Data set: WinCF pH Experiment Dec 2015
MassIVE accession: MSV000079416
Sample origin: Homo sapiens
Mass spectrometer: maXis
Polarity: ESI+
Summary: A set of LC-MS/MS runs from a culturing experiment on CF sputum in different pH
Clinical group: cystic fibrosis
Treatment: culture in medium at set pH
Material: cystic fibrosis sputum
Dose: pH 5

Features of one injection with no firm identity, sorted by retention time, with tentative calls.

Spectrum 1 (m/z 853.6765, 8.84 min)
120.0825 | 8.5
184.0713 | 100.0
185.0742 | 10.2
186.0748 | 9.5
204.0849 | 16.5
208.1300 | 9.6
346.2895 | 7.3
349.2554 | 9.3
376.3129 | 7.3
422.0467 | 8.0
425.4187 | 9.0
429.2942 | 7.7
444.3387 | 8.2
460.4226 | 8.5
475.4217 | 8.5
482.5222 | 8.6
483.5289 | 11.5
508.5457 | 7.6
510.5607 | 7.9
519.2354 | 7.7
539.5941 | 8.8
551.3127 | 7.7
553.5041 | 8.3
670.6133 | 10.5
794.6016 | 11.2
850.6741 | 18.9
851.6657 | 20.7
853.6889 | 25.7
Best ion formula, uncertain: C49H94N2O7P+.
Fragment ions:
- 508.5457 C34H70NO+
- 510.5607 C34H72NO+
- 794.6016 C46H85NO7P+ loss of C3H9N

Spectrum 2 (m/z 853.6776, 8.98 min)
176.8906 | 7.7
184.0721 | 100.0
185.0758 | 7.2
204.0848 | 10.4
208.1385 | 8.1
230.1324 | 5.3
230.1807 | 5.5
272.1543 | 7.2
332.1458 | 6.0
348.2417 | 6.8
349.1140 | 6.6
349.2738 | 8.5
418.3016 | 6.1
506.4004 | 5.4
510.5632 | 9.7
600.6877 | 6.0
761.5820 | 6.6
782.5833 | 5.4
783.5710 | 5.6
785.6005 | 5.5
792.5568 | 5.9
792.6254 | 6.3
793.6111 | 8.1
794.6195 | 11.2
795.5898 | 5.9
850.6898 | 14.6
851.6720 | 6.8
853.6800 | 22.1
Best ion formula, uncertain: C49H94N2O7P+.
Fragment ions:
- 761.5820 C46H82O6P+ loss of C3H12N2O
- 792.6254 C47H87NO6P+ loss of C2H7NO
- 793.6111 C47H86O7P+ loss of C2H8N2
- 794.6195 C47H87O7P+•
- 853.6800 C49H94N2O7P+ (precursor)

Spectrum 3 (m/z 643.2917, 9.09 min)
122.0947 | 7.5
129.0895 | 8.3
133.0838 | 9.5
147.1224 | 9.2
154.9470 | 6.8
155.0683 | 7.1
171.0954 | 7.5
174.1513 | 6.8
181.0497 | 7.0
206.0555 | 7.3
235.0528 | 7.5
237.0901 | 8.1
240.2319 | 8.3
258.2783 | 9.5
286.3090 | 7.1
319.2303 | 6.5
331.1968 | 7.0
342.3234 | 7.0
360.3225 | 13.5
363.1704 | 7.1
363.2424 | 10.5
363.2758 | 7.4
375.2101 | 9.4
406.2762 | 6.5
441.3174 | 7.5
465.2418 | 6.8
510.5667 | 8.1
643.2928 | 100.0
Best ion formula, uncertain: C33H50NaO7P2+. This ion alone may not settle the call. (p = 0.59).
Fragment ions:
- 129.0895 C7H13O2+
- 155.0683 C6H12NaO3+
- 181.0497 C9H9O4+
- 237.0901 C16H13O2+
- 643.2928 C33H50NaO7P2+ (precursor)

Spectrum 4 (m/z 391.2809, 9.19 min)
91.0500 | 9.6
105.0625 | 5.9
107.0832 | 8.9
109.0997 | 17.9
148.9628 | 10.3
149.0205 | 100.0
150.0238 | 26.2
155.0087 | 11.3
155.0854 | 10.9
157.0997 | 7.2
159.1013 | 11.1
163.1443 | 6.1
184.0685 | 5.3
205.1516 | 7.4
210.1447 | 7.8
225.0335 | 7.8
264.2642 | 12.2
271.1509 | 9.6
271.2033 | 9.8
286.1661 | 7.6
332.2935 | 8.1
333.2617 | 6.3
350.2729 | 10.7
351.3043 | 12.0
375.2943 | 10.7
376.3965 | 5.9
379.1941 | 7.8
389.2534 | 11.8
The ion is C24H39O4+. This scan alone may not settle the call. Some main peaks are unassigned, so the spectrum may be mixed.

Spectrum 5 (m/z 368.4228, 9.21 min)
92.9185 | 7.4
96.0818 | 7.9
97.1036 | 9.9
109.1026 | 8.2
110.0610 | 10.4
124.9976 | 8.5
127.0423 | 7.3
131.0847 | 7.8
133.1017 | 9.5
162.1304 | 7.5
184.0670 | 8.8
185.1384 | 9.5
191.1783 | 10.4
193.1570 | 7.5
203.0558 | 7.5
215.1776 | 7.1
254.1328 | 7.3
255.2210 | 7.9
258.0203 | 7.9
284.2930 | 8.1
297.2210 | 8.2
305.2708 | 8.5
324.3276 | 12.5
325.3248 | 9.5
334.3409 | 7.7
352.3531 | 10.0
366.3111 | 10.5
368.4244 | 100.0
Best ion formula, uncertain: C25H54N+. This scan alone may not settle the call.

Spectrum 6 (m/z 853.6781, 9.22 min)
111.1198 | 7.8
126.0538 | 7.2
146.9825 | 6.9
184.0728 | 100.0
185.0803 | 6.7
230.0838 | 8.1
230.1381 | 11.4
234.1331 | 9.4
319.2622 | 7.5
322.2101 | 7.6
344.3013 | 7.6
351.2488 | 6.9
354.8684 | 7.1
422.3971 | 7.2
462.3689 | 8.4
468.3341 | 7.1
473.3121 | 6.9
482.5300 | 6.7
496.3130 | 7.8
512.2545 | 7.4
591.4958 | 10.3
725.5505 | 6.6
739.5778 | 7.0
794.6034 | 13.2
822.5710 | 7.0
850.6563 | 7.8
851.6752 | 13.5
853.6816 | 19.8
Best ion formula, uncertain: C49H94N2O7P+. This scan alone may not settle the call. (p = 0.73).
Fragment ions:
- 126.0538 C6H8NO2+
- 146.9825 C4H4O4P+
- 185.0803 C9H13O4+
- 230.1381 C11H20NO4+
- 319.2622 C21H35O2+
- 422.3971 C27H52NO2+
- 473.3121 C24H46N2O5P+
- 482.5300 C32H68NO+
- 739.5778 C47H80O4P+
- 794.6034 C46H85NO7P+ loss of C3H9N

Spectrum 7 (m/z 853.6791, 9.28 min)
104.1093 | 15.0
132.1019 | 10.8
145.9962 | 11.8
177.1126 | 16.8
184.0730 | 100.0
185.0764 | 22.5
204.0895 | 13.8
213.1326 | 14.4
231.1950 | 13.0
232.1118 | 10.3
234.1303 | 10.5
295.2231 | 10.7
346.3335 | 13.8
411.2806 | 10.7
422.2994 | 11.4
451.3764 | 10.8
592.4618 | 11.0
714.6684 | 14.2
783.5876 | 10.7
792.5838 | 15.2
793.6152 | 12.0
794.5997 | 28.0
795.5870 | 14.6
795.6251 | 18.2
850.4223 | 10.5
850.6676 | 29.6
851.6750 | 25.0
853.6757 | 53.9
Best ion formula, uncertain: C49H94N2O7P+.
Fragment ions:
- 132.1019 C6H14NO2+
- 231.1950 C13H27O3+
- 232.1118 C17H14N+
- 422.2994 C21H45NO5P+
- 592.4618 C36H65O4P+•
- 793.6152 C46H86N2O6P+ loss of C3H8O
- 794.5997 C46H85NO7P+ loss of C3H9N
- 795.6251 C47H88O7P+ loss of C2H6N2
- 853.6757 C49H94N2O7P+ (precursor)

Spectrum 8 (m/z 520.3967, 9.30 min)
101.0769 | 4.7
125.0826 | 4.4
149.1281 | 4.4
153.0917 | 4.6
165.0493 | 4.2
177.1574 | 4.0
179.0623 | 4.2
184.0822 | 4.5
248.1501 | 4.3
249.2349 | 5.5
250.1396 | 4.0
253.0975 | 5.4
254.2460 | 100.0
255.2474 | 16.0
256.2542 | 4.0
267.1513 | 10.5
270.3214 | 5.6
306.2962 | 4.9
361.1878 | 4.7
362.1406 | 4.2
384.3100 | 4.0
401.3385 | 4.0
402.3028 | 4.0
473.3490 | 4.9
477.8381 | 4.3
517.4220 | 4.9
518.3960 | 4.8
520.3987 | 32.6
Best ion formula, uncertain: C31H54NO5+. (p = 0.60).
Fragment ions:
- 254.2460 C16H32NO+
- 384.3100 C22H42NO4+
- 520.3987 C31H54NO5+ (precursor)

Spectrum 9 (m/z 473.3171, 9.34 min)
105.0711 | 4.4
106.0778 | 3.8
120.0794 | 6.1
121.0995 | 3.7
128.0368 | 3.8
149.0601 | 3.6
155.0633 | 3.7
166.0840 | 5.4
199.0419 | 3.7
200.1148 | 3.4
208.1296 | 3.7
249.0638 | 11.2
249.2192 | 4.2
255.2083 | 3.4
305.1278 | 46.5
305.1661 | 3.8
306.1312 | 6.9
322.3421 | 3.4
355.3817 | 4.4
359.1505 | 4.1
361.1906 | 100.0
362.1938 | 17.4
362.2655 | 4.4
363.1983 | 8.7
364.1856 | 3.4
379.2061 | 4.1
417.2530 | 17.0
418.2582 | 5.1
Ion C29H46O3P+, likely [M+H]+ of C29H45O3P; structure open. (p = 0.89).
Fragment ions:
- 305.1278 C17H22O3P+
- 361.1906 C21H30O3P+
- 417.2530 C25H38O3P+ loss of C4H8
Chance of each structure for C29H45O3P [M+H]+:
- CC(C)(C)c1ccc(OP(C)(=O)Oc2ccc(C(C)(C)C)cc2C(C)(C)C)c(C(C)(C)C)c1, p=0.25
- bis(2,4-ditert-butylphenyl) methyl phosphite, COP(Oc1ccc(C(C)(C)C)cc1C(C)(C)C)Oc1ccc(C(C)(C)C)cc1C(C)(C)C, p=0.14
- Cc1cc(C(C)(C)C)c(OP(O)Oc2ccc(C(C)(C)C)cc2C(C)(C)C)c(C(C)(C)C)c1, p=0.11
- not listed, p=0.50

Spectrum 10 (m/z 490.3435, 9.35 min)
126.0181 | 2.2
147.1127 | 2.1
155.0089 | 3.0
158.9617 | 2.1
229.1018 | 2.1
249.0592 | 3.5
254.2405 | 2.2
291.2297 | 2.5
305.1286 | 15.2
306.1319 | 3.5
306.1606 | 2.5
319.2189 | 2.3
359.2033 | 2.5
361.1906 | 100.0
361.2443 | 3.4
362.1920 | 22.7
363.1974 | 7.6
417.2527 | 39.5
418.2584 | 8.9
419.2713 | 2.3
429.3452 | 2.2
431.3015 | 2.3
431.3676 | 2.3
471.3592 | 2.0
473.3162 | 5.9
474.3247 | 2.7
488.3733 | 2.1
Best ion formula, uncertain: C29H49NO3P+. (p = 0.52).
Fragment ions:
- 305.1286 C17H22O3P+
- 361.1906 C21H30O3P+
- 417.2527 C25H38O3P+ loss of C4H11N
- 473.3162 C29H46O3P+ loss of NH3
Chance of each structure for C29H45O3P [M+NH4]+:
- CC(C)(C)c1ccc(OP(C)(=O)Oc2ccc(C(C)(C)C)cc2C(C)(C)C)c(C(C)(C)C)c1, p=0.24
- bis(2,4-ditert-butylphenyl) methyl phosphite, COP(Oc1ccc(C(C)(C)C)cc1C(C)(C)C)Oc1ccc(C(C)(C)C)cc1C(C)(C)C, p=0.07
- not listed, p=0.69

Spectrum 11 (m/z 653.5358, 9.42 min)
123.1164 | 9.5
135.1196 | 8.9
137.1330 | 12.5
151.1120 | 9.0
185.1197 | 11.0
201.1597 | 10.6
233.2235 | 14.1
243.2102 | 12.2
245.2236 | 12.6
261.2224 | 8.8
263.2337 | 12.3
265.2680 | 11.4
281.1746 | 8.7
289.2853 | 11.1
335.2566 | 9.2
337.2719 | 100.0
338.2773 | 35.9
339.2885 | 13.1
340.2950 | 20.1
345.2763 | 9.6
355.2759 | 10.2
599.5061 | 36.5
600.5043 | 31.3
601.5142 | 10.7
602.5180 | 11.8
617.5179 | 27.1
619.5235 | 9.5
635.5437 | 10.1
Best ion formula, uncertain: C39H73O7+. This scan alone may not settle the call.

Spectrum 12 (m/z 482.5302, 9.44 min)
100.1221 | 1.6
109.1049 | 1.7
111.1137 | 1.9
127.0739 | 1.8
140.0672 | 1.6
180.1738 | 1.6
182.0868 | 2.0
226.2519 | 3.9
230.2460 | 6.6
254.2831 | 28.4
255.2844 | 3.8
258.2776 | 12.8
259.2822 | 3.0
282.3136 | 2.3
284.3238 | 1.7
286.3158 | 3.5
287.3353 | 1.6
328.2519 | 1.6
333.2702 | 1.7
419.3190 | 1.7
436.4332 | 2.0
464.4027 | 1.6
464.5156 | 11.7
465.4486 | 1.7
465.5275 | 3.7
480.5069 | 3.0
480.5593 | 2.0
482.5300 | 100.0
Best ion formula, uncertain: C32H68NO+. This scan alone may not settle the call. (p = 0.71).
Fragment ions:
- 226.2519 C15H32N+
- 230.2460 C14H32NO+
- 254.2831 C17H36N+
- 258.2776 C16H36NO+
- 282.3136 C19H40N+
- 464.5156 C32H66N+ loss of H2O
- 482.5300 C32H68NO+ (precursor)
Chance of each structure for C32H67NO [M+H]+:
- N-hexadecylhexadecan-1-amine oxide, CCCCCCCCCCCCCCCC[NH+]([O-])CCCCCCCCCCCCCCCC, p=0.16
- CCCCCCCCCCCCCCCCCC[NH+]([O-])CCCCCCCCCCCCCC (in silico), p=0.03
- not listed, p=0.81

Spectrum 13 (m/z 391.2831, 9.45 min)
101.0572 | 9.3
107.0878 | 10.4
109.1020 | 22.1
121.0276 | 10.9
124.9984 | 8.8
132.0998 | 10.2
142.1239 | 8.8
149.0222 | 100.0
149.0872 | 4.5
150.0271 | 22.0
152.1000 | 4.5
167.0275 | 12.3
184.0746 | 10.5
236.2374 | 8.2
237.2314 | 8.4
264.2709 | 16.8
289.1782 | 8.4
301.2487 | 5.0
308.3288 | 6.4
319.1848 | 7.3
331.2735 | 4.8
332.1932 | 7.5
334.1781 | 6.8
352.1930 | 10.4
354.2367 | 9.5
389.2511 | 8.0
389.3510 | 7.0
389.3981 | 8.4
Ion C24H39O4+, likely [M+H]+ of C24H38O4; structure open.

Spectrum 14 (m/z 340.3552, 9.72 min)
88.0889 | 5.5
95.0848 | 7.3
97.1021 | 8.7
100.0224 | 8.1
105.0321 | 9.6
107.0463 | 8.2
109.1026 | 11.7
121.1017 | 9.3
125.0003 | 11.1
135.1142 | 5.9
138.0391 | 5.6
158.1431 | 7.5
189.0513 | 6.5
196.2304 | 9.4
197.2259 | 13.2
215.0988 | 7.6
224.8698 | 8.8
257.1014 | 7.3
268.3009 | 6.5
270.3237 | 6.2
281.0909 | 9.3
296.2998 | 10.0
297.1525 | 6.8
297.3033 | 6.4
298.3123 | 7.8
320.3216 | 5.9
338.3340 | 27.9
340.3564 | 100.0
Best ion formula, uncertain: C22H46NO+. This scan alone may not settle the call.

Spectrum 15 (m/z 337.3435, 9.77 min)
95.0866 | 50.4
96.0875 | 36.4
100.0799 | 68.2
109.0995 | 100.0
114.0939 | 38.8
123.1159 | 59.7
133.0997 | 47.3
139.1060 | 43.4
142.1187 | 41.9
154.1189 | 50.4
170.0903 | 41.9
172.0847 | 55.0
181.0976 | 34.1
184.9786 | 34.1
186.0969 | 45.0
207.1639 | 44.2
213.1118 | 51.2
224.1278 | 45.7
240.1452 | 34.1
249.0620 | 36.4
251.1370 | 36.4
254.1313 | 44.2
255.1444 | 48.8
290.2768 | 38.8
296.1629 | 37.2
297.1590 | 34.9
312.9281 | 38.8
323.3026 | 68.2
Best ion formula, uncertain: C23H45O+. This ion alone may not settle the call. Some main peaks are unassigned, so the spectrum may be mixed.
